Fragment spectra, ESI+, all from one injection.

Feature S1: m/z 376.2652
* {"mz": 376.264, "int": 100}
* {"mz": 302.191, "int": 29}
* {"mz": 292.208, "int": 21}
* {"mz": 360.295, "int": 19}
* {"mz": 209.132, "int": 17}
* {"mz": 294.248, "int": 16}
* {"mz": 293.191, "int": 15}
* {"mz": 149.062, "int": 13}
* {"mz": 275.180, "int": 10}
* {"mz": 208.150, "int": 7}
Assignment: Ion formula C21H34N3O3+; adduct and structure open. This scan alone may not settle the call. Observed at 5.6 min.

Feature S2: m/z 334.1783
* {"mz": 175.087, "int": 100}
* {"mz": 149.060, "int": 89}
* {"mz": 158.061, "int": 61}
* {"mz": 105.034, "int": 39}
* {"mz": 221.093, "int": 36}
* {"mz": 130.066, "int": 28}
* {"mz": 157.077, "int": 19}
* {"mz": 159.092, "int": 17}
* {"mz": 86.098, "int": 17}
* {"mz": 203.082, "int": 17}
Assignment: Candidate ion formulas, none certain: C17H24N3O4+ (score 0.29, explains 93%). By mass alone: 86.098 C5H12N+. Observed at 3.0 min.

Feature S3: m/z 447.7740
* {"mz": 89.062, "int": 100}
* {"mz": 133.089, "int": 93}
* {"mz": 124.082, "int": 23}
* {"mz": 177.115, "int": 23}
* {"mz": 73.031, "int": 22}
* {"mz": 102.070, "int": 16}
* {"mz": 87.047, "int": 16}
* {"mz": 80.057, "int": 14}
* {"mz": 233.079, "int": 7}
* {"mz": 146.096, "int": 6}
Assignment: By mass alone: 89.062 C4H9O2+, 73.031 C3H5O2+. Observed at 3.8 min.

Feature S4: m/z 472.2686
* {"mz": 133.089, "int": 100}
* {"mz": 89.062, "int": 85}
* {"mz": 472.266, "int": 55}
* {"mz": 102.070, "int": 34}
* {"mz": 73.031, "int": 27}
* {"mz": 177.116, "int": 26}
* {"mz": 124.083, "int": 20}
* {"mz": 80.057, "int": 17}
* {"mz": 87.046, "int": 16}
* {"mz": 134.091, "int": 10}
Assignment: By mass alone: 89.062 C4H9O2+, 87.046 C4H7O2+, 73.031 C3H5O2+. Observed at 3.9 min.

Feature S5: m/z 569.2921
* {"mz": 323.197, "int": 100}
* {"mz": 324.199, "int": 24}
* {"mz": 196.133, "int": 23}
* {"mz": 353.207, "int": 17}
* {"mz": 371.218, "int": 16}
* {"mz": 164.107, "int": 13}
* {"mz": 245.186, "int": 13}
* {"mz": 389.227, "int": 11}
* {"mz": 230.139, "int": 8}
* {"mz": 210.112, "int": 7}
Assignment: Candidate ion formulas, none certain: C28H45N2O8S+ (score 0.23, explains 100%); C31H41N2O8+ (score 0.11, explains 97%). Mass differences fit C6H12O6 to 389.227, C12H20O10 to 245.186. Observed at 2.4 min.

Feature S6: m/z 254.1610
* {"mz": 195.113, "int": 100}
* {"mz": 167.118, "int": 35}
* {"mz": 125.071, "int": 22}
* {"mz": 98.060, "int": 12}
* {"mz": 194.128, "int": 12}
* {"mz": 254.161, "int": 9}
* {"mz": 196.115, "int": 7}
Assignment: Tentatively Verpacamide A, NC(N)=NCCCC1NC(=O)C2CCCN2C1=O or a related isomer (C11H19N5O2, [M+H]+). Likely class: Carboxylic acids and derivatives. This scan alone may not settle the call. Estimated probability 0.62. Observed at 0.4 min.
Possible structures for C11H19N5O2 [M+H]+ (probability): Verpacamide A, NC(N)=NCCCC1NC(=O)C2CCCN2C1=O 62%; something else 38%
Peak formulas, by exact mass: 254.161 C11H20N5O2+ precursor; 195.113 C10H15N2O2+ (loss of CH5N3); 194.128 C10H16N3O+ (loss of CH4N2O); 167.118 C9H15N2O+ (loss of C2H5N3O); 125.071 C6H9N2O+ (loss of C5H11N3O); 98.060 C5H8NO+ (loss of C6H12N4O)

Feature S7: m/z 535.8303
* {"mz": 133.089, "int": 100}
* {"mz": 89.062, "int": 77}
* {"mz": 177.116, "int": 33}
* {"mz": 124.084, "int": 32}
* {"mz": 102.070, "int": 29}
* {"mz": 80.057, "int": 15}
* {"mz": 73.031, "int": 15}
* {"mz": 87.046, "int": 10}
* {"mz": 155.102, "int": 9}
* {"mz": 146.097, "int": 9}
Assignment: By mass alone: 89.062 C4H9O2+, 87.046 C4H7O2+. Observed at 4.0 min.

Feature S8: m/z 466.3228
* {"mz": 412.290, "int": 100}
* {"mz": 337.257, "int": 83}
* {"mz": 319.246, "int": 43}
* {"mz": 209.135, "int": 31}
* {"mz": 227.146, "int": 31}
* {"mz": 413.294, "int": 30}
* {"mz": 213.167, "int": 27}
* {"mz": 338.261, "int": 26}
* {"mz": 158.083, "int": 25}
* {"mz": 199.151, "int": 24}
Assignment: Likely glycocholic acid, CC(CCC(=O)NCC(=O)O)C1CCC2C3C(O)CC4CC(O)CCC4(C)C3CC(O)C12C (C26H43NO6, [M+H]+). Likely class: Steroids and steroid derivatives. Estimated probability 0.89. Observed at 4.8 min.
Possible structures for C26H43NO6 [M+H]+ (probability): glycocholic acid, CC(CCC(=O)NCC(=O)O)C1CCC2C3C(O)CC4CC(O)CCC4(C)C3CC(O)C12C 89%; something else 11%
Peak formulas, by exact mass: 412.290 C26H38NO3+ (loss of 3 H2O); 227.146 C16H19O+; 213.167 C16H21+; 209.135 C16H17+; 199.151 C15H19+; 158.083 C7H12NO3+ (*C(C)CCC(=O)NCC(=O)O)

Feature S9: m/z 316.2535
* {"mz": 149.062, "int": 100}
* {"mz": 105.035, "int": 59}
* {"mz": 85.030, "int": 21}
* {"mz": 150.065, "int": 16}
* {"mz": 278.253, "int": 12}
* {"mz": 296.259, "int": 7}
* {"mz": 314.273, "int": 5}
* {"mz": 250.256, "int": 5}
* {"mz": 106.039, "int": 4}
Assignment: Tentative composition C17H34NO4+. Likely class: Fatty Acyls. This scan alone may not settle the call. Estimated probability 0.89. Observed at 5.0 min.
Peak formulas, by exact mass: 149.062 C9H9O2+ (loss of C8H25NO2); 105.035 C7H5O+; 85.030 C4H5O2+

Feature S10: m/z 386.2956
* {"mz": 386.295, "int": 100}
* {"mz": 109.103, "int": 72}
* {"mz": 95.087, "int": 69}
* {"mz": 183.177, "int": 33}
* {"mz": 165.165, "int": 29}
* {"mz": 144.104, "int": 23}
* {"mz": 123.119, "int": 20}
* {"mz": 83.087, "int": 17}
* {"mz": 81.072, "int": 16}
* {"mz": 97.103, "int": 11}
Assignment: Ion C21H40NO5+, likely [M+H]+ of C21H39NO5; structure open. Estimated probability 0.85. Observed at 5.3 min.
Peak formulas, by exact mass: 386.295 C21H40NO5+ precursor; 183.177 C12H23O+; 165.165 C12H21+; 144.104 C7H14NO2+; 123.119 C9H15+; 109.103 C8H13+; 97.103 C7H13+; 95.087 C7H11+; 83.087 C6H11+; 81.072 C6H9+

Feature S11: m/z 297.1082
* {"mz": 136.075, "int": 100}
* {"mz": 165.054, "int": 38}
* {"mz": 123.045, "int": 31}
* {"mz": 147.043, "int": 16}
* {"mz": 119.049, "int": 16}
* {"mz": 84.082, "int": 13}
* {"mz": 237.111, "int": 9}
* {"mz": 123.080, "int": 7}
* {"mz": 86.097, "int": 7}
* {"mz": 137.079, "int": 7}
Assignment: Tentatively NC(CC(=O)NC(Cc1ccc(O)cc1)C(=O)O)C(=O)O (C13H16N2O6, [M+H]+). Estimated probability 0.60. Observed at 0.5 min.
Possible structures for C13H16N2O6 [M+H]+ (probability): NC(CC(=O)NC(Cc1ccc(O)cc1)C(=O)O)C(=O)O 60%; Aspartyltyrosine, NC(CC(=O)O)C(=O)NC(Cc1ccc(O)cc1)C(=O)O 12%; NC(CC(=O)OC(=O)C(N)Cc1ccc(O)cc1)C(=O)O 3%; something else 25%
Peak formulas, by exact mass: 165.054 C9H9O3+ (loss of C4H8N2O3); 147.043 C4H7N2O4+ (loss of C9H10O2); 136.075 C8H10NO+ (loss of C5H7NO5); 123.080 C8H11O+ (loss of C5H6N2O5); 123.045 C7H7O2+ (loss of C6H10N2O4); 119.049 C8H7O+ (loss of C5H10N2O5); 86.097 C5H12N+; 84.082 C5H10N+

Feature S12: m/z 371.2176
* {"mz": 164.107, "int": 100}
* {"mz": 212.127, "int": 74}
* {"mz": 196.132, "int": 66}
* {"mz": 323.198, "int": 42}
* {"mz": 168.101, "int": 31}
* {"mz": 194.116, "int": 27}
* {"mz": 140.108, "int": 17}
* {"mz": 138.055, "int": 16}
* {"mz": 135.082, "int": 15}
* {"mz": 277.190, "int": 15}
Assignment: Tentative composition C18H31N2O6+. Estimated probability 0.78. Observed at 2.4 min.
Peak formulas, by exact mass: 323.198 C17H27N2O4+ (loss of CH4O2); 212.127 C11H18NO3+ (loss of C7H13NO3); 168.101 C9H14NO2+; 164.107 C10H14NO+; 140.108 C8H14NO+; 138.055 C7H8NO2+; 135.082 C9H11O+

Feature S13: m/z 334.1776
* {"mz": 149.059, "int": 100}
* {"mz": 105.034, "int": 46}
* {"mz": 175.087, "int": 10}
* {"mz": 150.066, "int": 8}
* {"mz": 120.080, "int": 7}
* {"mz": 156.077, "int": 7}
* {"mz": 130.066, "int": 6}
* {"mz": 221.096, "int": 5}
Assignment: Tentative composition C17H24N3O4+. This spectrum alone may not be enough to confirm it. Estimated probability 0.52. Observed at 1.0 min.
Possible structures for C17H23N3O4 [M+H]+ (probability): Ala-Pro-Phe, CC(N)C(=O)N1CCCC1C(=O)NC(Cc1ccccc1)C(=O)O 28%; something else 72%
Peak formulas, by exact mass: 175.087 C10H11N2O+ (loss of C7H13NO3); 156.077 C6H10N3O2+ (loss of C11H14O2); 149.059 C9H9O2+ (loss of C8H15N3O2); 130.066 C9H8N+; 120.080 C8H10N+; 105.034 C7H5O+

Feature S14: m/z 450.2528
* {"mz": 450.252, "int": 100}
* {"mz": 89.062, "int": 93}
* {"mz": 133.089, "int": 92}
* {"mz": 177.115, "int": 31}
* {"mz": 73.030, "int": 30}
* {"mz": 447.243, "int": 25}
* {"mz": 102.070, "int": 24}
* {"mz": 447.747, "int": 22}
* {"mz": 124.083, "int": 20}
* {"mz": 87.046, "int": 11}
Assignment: By mass alone: 89.062 C4H9O2+, 87.046 C4H7O2+, 73.030 C3H5O2+. Observed at 3.8 min.

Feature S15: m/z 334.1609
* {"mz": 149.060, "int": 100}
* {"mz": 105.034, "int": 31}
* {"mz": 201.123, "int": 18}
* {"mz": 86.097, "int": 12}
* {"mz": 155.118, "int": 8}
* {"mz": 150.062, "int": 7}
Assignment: Tentative composition C13H24N3O7+. This scan alone may not settle the call. Estimated probability 0.74. Observed at 0.5 min.
Possible structures for C13H23N3O7 [M+H]+ (probability): Thr-Asp-Val, CC(C)C(NC(=O)C(CC(=O)O)NC(=O)C(N)C(C)O)C(=O)O 40%; something else 60%
Peak formulas, by exact mass: 201.123 C9H17N2O3+ (loss of C4H7NO4); 155.118 C8H15N2O+ (loss of C5H9NO6); 149.060 C9H9O2+ (loss of C4H15N3O5); 105.034 C7H5O+; 86.097 C5H12N+

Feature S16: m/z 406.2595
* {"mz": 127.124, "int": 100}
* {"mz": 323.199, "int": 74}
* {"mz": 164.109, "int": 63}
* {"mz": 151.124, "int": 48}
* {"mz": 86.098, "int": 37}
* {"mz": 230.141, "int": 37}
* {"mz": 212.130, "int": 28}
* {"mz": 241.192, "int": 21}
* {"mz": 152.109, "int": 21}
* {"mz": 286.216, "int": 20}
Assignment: By mass alone: 127.124 C7H15N2+, 86.098 C5H12N+. Observed at 3.3 min.

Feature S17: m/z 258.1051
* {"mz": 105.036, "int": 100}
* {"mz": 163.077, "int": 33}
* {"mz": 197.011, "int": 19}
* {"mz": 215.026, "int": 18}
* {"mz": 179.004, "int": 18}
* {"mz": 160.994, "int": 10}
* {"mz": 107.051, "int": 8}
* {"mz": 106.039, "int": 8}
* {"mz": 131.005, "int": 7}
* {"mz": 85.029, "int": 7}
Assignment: Likely calcium adduct ion: CaC10H20NO4+. Estimated probability 0.52. Observed at 4.6 min.

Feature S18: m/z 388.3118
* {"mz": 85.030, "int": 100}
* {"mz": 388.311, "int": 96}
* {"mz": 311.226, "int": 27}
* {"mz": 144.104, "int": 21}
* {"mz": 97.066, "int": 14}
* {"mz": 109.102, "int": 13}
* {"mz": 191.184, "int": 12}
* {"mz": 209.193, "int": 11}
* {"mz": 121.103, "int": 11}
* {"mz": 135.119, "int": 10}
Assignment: Tentatively the lipid CAR 14:0;O (C21H41NO5, [M+H]+). This scan alone may not settle the call. Estimated probability 0.70. Observed at 5.0 min.
Peak formulas, by exact mass: 388.311 C21H42NO5+ precursor; 311.226 C18H31O4+ (loss of C3H11NO); 209.193 C14H25O+ (loss of C7H17NO4); 144.104 C7H14NO2+; 135.119 C10H15+; 121.103 C9H13+; 109.102 C8H13+; 97.066 C6H9O+; 85.030 C4H5O2+

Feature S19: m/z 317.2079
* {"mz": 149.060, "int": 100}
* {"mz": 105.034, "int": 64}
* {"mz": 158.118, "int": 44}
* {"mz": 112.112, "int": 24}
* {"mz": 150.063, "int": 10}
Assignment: Candidate ion formulas, none certain: C15H29N2O5+ (score 0.48, explains 95%). By mass alone: 112.112 C7H14N+. Observed at 2.8 min.

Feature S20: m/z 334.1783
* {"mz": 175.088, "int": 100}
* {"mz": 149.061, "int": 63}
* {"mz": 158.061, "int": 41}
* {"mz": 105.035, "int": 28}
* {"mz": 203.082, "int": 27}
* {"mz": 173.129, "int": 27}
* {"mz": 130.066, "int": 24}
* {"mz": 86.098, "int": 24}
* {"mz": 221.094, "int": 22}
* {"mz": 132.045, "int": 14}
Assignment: Candidate ion formulas, none certain: C17H24N3O4+ (score 0.23, explains 91%). By mass alone: 86.098 C5H12N+. Observed at 3.1 min.

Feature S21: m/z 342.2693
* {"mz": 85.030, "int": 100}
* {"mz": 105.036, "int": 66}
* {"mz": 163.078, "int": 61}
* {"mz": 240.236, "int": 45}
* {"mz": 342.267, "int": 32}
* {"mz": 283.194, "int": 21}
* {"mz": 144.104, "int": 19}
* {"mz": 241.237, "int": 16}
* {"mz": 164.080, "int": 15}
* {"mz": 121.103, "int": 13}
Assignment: Tentatively the lipid CAR 12:1 (C19H36NO4, [M]+). Estimated probability 0.61. Observed at 5.2 min.
Peak formulas, by exact mass: 342.267 C19H36NO4+ precursor; 283.194 C16H27O4+ (loss of C3H9N); 240.236 C15H30NO+ (loss of C4H6O3); 144.104 C7H14NO2+ (loss of C12H22O2); 121.103 C9H13+; 105.036 C7H5O+; 85.030 C4H5O2+

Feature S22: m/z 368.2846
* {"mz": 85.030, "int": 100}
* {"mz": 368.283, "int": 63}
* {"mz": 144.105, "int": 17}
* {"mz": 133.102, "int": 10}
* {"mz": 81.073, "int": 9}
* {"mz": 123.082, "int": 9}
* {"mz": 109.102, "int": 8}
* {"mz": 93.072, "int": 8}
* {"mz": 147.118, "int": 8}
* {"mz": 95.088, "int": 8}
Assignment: Ion formula C21H38NO4+; adduct and structure open. This scan alone may not settle the call. Estimated probability 0.93. Observed at 5.5 min.
Peak formulas, by exact mass: 368.283 C21H38NO4+ precursor; 147.118 C11H15+; 144.105 C7H14NO2+; 133.102 C10H13+; 123.082 C8H11O+; 109.102 C8H13+; 95.088 C7H11+; 93.072 C7H9+; 85.030 C4H5O2+

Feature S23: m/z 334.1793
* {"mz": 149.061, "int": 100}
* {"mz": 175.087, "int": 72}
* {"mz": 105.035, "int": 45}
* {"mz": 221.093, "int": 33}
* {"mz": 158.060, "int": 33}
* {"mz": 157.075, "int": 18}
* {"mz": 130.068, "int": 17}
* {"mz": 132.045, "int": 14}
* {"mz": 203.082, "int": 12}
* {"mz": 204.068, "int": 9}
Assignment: Candidate ion formulas, none certain: C15H29NO5P+ (score 0.34, explains 88%); C17H24N3O4+ (score 0.20, explains 85%). Observed at 3.0 min.

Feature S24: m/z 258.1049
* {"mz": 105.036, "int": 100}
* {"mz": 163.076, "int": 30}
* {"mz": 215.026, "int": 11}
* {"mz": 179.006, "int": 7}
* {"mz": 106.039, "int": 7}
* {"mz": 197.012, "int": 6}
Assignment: Likely calcium adduct ion: CaC10H20NO4+. Estimated probability 0.52. Observed at 4.6 min.

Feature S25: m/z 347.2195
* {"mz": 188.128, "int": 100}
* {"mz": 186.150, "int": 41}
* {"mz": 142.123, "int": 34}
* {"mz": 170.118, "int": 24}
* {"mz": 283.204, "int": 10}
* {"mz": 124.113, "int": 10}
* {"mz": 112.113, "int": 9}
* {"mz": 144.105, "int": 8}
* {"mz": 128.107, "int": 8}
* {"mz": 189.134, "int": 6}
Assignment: Ion C16H31N2O6+, likely [M+H]+ of C16H30N2O6; structure open. Estimated probability 0.90. Observed at 2.8 min.
Peak formulas, by exact mass: 283.204 C15H27N2O3+ (loss of CH2O2 + H2O); 188.128 C9H18NO3+ (loss of C7H13NO3); 186.150 C10H20NO2+ (loss of C6H11NO4); 170.118 C9H16NO2+ (loss of C7H15NO4); 142.123 C8H16NO+; 128.107 C7H14NO+; 124.113 C8H14N+; 112.113 C7H14N+

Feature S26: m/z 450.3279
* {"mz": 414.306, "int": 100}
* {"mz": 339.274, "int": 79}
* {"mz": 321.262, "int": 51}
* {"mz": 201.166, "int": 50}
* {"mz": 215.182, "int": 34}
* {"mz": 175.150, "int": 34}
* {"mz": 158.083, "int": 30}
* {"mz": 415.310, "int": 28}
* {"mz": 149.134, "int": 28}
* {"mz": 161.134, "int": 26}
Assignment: Likely Glycoursodeoxycholic acid, CC(CCC(=O)NCC(=O)O)C1CCC2C3C(O)CC4CC(O)CCC4(C)C3CCC12C (C26H43NO5, [M+H]+). Likely class: Steroids and steroid derivatives. Estimated probability 0.84. Observed at 5.3 min.
Possible structures for C26H43NO5 [M+H]+ (probability): Glycoursodeoxycholic acid, CC(CCC(=O)NCC(=O)O)C1CCC2C3C(O)CC4CC(O)CCC4(C)C3CCC12C 84%; glycodeoxycholic acid, CC(CCC(=O)NCC(=O)O)C1CCC2C3CCC4CC(O)CCC4(C)C3CC(O)C12C 3%; something else 13%
Peak formulas, by exact mass: 414.306 C26H40NO3+ (loss of 2 H2O); 215.182 C16H23+; 201.166 C15H21+; 175.150 C13H19+; 161.134 C12H17+; 158.083 C7H12NO3+ (*C(C)CCC(=O)NCC(=O)O); 149.134 C11H17+

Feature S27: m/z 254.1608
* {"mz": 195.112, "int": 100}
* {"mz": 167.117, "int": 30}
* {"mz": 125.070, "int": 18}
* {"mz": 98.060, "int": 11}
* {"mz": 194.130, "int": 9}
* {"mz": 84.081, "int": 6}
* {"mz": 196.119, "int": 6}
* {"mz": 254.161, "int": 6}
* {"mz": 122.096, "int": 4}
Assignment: Tentatively Verpacamide A, NC(N)=NCCCC1NC(=O)C2CCCN2C1=O or a related isomer (C11H19N5O2, [M+H]+). This scan alone may not settle the call. Estimated probability 0.58. Observed at 0.3 min.
Possible structures for C11H19N5O2 [M+H]+ (probability): Verpacamide A, NC(N)=NCCCC1NC(=O)C2CCCN2C1=O 58%; something else 42%
Peak formulas, by exact mass: 254.161 C11H20N5O2+ precursor; 196.119 C8H14N5O+ (loss of C3H6O); 194.130 C10H16N3O+ (loss of CH4N2O); 125.070 C6H9N2O+ (loss of C5H11N3O); 122.096 C8H12N+ (loss of C3H8N4O2); 98.060 C5H8NO+ (loss of C6H12N4O); 84.081 C5H10N+ (loss of C6H10N4O2)

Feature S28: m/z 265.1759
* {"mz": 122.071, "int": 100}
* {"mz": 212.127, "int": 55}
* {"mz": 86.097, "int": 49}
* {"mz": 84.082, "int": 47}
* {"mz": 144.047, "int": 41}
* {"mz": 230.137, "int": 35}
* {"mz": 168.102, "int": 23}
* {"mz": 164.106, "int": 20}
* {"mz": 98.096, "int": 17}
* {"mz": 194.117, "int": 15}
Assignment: Tentative composition C11H25N2O5+. Estimated probability 0.75. Observed at 0.2 min.
Possible structures for C11H24N2O5 [M+H]+ (probability): NCCCCCNCC(=O)C(O)C(O)C(O)CO (in silico) 17%; something else 83%
Peak formulas, by exact mass: 230.137 C11H20NO4+ (loss of H2O + NH3); 212.127 C11H18NO3+ (loss of 2 H2O + NH3); 194.117 C11H16NO2+ (loss of H9NO3); 168.102 C9H14NO2+ (loss of C2H11NO3); 164.106 C10H14NO+ (loss of CH11NO4); 98.096 C6H12N+ (loss of C5H13NO5); 86.097 C5H12N+ (loss of C6H13NO5); 84.082 C5H10N+ (loss of C6H15NO5)

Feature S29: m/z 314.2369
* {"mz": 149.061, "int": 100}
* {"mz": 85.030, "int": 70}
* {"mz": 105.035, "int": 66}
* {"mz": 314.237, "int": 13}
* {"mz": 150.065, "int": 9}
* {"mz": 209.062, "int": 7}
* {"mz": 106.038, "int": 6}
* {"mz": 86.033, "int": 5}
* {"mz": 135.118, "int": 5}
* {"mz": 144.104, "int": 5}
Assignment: Ion formula C17H32NO4+; adduct and structure open. This scan alone may not settle the call. Estimated probability 0.91. Observed at 4.6 min.
Peak formulas, by exact mass: 314.237 C17H32NO4+ precursor; 149.061 C9H9O2+ (loss of C8H23NO2); 144.104 C7H14NO2+ (loss of C10H18O2); 135.118 C10H15+ (loss of C7H17NO4); 105.035 C7H5O+; 85.030 C4H5O2+

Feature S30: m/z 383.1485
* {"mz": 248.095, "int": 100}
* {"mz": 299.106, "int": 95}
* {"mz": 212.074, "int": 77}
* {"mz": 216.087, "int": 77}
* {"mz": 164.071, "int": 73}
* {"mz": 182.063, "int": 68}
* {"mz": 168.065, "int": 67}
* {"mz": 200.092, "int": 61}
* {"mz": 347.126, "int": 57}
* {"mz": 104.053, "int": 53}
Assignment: Ion C14H27N2O8S+, likely [M+H]+ of C14H26N2O8S; structure open. Likely class: Carboxylic acids and derivatives. This scan alone may not settle the call. Estimated probability 0.90. Observed at 0.3 min.
Possible structures for C14H26N2O8S [M+H]+ (probability): CSCCC(NCC(=O)C(O)C(O)C(O)CO)C(=O)NC(C)C(=O)O (in silico) 8%; CSCCC(NC(=O)C(C)NCC(=O)C(O)C(O)C(O)CO)C(=O)O (in silico) 3%; something else 89%
Peak formulas, by exact mass: 347.126 C14H23N2O6S+ (loss of 2 H2O); 299.106 C13H19N2O4S+ (loss of CH8O4); 200.092 C9H14NO4+ (loss of C5H13NO4S); 182.063 C9H12NOS+; 168.065 C8H10NO3+; 164.071 C9H10NO2+; 104.053 C4H10NS+

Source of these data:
Species: Homo sapiens
Acquired on: maXis
Preparation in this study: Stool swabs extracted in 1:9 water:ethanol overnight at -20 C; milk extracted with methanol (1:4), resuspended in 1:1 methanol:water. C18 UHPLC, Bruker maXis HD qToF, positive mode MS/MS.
Clinical group: preterm infant
Material: milk feed
Method: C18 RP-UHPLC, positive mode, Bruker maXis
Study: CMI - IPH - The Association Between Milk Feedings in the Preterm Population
